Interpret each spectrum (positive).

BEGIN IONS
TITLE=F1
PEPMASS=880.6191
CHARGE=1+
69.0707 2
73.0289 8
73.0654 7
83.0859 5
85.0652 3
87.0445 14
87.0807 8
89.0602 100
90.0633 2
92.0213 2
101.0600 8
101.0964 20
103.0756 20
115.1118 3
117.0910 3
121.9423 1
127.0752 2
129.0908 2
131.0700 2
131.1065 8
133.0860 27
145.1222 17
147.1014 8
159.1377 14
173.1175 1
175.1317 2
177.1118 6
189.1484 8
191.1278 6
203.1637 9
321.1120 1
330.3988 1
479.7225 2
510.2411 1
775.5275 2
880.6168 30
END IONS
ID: Low-mass fragments fit 145.1222 C8H17O2+, 133.0860 C6H13O3+, 103.0756 C5H11O2+, 101.0964 C6H13O+, 101.0600 C5H9O2+, 89.0602 C4H9O2+, 87.0445 C4H7O2+, 73.0289 C3H5O2+. Commonly read as 133.0860 (polyethylene glycol unit), 89.0602 (polyethylene glycol unit), though other structures fit. Elutes at 2.0 min.

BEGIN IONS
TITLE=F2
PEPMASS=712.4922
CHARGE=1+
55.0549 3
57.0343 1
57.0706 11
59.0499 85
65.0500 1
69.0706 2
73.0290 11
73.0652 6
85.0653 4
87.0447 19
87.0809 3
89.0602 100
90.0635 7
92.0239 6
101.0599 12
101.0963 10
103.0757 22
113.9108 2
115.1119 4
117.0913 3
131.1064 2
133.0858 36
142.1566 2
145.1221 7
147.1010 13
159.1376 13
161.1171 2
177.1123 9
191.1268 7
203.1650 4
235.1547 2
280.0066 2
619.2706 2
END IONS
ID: Low-mass fragments fit 145.1221 C8H17O2+, 133.0858 C6H13O3+, 103.0757 C5H11O2+, 101.0963 C6H13O+, 101.0599 C5H9O2+, 89.0602 C4H9O2+, 87.0447 C4H7O2+, 73.0290 C3H5O2+. Commonly read as 133.0858 (polyethylene glycol unit), 89.0602 (polyethylene glycol unit), though other structures fit. Elutes at 2.1 min.

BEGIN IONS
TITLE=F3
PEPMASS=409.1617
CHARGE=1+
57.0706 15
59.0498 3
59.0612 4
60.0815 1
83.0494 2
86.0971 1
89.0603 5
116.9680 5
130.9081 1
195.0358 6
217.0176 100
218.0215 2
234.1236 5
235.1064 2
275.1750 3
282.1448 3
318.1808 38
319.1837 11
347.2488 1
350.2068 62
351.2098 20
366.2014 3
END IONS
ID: Ion formula C22H26NaO6+; adduct and structure open. Another ion of the same compound would help confirm this. Much of the strong signal is not assigned to this ion. Elutes at 2.0 min.

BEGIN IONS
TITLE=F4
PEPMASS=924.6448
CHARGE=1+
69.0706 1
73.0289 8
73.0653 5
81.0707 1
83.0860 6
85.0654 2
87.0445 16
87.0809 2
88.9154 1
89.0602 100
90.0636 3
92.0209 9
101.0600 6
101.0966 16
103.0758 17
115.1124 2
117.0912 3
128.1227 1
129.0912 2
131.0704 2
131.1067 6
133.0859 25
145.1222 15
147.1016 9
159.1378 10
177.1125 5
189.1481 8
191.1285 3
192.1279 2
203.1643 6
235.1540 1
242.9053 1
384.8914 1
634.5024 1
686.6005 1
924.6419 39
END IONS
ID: Best ion formula, uncertain: C44H94NO18+. Elutes at 2.0 min.

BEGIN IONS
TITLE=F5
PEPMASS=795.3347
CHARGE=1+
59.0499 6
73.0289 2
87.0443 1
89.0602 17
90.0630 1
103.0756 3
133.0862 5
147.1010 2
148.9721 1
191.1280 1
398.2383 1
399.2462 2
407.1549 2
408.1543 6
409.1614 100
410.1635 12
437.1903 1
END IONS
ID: Ion formula C44H52NaO12+; adduct and structure open. Elutes at 2.0 min.

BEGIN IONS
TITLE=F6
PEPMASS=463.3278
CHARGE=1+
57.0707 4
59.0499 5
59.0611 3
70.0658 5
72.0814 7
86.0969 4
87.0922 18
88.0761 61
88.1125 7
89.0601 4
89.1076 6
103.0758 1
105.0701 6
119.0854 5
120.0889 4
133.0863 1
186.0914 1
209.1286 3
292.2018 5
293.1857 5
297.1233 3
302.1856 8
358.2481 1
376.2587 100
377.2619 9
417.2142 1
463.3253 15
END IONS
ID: Low-mass fragments fit 119.0854 C9H11+, 105.0701 C8H9+, 89.1076 C4H13N2+, 88.1125 C5H14N+, 88.0761 C4H10NO+, 87.0922 C4H11N2+, 72.0814 C4H10N+, 70.0658 C4H8N+. Elutes at 2.0 min.

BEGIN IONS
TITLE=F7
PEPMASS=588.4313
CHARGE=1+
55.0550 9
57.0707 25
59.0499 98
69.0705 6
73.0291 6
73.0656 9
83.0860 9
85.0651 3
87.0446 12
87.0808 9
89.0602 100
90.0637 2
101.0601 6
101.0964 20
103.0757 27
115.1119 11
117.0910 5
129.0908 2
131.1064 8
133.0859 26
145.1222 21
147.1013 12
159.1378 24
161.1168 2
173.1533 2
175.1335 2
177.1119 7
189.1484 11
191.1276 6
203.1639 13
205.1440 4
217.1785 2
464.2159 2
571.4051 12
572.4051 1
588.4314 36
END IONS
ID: Likely formula C28H58O11 ([M+NH4]+, ion C28H62NO11+). Elutes at 2.1 min.
Candidates for C28H58O11 [M+NH4]+, with the chance of each: CCCCOCCOCCOCCOCCOCCOCCOCCOCCOCCOCCOCCCC, p=22%; other, p=78%

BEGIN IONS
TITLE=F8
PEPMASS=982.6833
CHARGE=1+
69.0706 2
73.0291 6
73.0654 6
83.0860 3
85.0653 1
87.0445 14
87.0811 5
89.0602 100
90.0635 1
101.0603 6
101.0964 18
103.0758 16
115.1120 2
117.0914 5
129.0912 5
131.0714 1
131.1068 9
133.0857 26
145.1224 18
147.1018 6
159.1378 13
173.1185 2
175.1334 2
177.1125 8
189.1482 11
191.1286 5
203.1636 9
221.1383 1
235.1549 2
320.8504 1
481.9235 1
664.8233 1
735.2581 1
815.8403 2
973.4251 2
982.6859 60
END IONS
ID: Low-mass fragments fit 147.1018 C7H15O3+, 145.1224 C8H17O2+, 131.1068 C7H15O2+, 103.0758 C5H11O2+, 101.0964 C6H13O+, 101.0603 C5H9O2+, 89.0602 C4H9O2+, 87.0445 C4H7O2+. Commonly read as 89.0602 (polyethylene glycol unit), though other structures fit. Elutes at 2.0 min.

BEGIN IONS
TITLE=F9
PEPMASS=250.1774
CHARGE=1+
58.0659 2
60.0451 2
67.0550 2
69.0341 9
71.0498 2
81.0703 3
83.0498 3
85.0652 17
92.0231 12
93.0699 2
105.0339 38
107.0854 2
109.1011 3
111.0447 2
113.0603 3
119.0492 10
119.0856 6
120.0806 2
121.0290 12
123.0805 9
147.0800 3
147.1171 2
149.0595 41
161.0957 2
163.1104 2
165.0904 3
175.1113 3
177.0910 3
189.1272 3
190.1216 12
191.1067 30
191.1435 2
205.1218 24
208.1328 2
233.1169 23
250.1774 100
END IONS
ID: Ion formula C13H25NNaO2+; adduct and structure open. Another ion of the same compound would help confirm this. Elutes at 2.0 min.

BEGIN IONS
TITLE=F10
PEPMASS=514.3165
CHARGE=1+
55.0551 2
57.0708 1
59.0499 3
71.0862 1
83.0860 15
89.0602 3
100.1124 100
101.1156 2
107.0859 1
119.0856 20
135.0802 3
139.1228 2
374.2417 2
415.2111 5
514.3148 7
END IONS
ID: Best ion formula, uncertain: C30H44NO6+. Elutes at 2.1 min.

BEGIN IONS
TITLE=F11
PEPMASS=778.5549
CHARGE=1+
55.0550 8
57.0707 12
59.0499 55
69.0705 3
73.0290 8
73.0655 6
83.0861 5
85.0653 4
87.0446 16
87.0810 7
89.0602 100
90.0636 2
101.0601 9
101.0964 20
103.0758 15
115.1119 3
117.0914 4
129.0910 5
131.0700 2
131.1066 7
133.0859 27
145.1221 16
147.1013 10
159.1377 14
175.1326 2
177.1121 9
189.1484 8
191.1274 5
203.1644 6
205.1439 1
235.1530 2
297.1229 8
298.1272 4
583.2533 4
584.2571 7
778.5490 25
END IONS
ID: Low-mass fragments fit 145.1221 C8H17O2+, 133.0859 C6H13O3+, 103.0758 C5H11O2+, 101.0964 C6H13O+, 101.0601 C5H9O2+, 89.0602 C4H9O2+, 87.0446 C4H7O2+, 73.0290 C3H5O2+. Commonly read as 133.0859 (polyethylene glycol unit), 89.0602 (polyethylene glycol unit), though other structures fit. Elutes at 2.0 min.

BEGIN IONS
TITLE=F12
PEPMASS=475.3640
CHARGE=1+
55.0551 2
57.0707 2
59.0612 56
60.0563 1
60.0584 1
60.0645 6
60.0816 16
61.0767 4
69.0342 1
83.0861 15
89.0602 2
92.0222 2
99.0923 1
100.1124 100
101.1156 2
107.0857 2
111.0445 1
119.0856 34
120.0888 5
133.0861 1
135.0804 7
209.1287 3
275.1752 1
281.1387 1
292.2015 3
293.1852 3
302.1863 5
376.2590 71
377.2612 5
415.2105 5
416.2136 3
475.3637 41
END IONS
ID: Low-mass fragments fit 135.0804 C9H11O+, 119.0856 C9H11+, 100.1124 C6H14N+, 83.0861 C6H11+. Elutes at 2.1 min.

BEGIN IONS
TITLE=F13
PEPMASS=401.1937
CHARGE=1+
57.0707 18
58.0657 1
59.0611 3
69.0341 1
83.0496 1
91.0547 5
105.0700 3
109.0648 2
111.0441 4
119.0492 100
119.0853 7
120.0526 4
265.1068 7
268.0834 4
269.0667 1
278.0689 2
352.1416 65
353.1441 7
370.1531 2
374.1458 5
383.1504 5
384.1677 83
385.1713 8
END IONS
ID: Reads as metal adduct ion. Elutes at 2.0 min.

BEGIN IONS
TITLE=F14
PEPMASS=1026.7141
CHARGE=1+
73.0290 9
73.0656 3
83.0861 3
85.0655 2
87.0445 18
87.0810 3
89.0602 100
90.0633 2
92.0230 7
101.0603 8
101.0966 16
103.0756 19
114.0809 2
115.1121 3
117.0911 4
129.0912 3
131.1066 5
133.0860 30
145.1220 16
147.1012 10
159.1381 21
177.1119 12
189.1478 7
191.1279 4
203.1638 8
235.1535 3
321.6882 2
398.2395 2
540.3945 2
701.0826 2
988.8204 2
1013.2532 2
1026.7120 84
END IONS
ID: Low-mass fragments fit 159.1381 C9H19O2+, 133.0860 C6H13O3+, 103.0756 C5H11O2+, 101.0966 C6H13O+, 101.0603 C5H9O2+, 89.0602 C4H9O2+, 87.0445 C4H7O2+, 73.0290 C3H5O2+. Commonly read as 133.0860 (polyethylene glycol unit), 89.0602 (polyethylene glycol unit), though other structures fit. Elutes at 2.0 min.

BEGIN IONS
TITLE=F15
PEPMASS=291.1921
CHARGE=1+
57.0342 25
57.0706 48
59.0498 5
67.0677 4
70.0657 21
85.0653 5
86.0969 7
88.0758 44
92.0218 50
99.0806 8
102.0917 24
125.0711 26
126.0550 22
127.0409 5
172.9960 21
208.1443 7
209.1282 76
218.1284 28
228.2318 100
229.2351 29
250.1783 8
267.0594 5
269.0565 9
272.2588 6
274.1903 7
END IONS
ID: Low-mass fragments fit 102.0917 C5H12NO+, 99.0806 C6H11O+, 88.0758 C4H10NO+, 86.0969 C5H12N+, 70.0657 C4H8N+. Commonly read as 70.0657 (proline immonium), though other structures fit. Elutes at 2.0 min.

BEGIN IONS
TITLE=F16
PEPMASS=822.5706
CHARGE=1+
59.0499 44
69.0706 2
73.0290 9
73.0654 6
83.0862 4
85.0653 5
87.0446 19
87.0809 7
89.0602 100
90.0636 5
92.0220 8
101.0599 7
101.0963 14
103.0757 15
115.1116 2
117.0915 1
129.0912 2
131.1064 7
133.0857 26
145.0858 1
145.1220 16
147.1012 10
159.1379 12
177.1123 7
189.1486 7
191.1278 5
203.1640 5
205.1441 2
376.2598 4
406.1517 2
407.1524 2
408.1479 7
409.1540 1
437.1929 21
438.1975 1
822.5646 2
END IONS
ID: Low-mass fragments fit 159.1379 C9H19O2+, 133.0857 C6H13O3+, 103.0757 C5H11O2+, 101.0963 C6H13O+, 89.0602 C4H9O2+, 87.0809 C5H11O+, 87.0446 C4H7O2+, 73.0290 C3H5O2+. Commonly read as 133.0857 (polyethylene glycol unit), 89.0602 (polyethylene glycol unit), though other structures fit. Elutes at 2.1 min.

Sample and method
Organism or sample type: Homo sapiens
Acquired on: Q-Exactive MS
Study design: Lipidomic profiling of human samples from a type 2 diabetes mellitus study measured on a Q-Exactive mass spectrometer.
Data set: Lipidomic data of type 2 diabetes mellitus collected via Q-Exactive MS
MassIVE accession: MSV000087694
